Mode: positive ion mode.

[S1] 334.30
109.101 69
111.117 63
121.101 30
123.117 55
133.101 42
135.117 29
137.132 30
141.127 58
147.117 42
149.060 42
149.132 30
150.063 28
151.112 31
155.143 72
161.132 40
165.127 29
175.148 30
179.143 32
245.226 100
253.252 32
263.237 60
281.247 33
Small ions: 133.101 C10H13+, 123.117 C9H15+, 111.117 C8H15+, 109.101 C8H13+. Eluted at 5.0 min.

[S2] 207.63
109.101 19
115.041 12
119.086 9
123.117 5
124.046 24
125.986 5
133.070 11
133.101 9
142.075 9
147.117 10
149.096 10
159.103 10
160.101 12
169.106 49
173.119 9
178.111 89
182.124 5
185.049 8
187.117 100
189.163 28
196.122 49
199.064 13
Unknown. Eluted at 5.1 min.

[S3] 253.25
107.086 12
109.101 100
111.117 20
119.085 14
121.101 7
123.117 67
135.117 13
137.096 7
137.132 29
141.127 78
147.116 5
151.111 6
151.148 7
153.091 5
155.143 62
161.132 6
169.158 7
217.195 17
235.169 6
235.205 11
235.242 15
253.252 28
No annotation. Eluted at 5.1 min.

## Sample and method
Organisms in the study include: Homo sapiens, Felis catus
Acquired on: qExactive
Run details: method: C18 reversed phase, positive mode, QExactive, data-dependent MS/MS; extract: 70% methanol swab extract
Title: Fermentation Festival Samples GNPS
Accession: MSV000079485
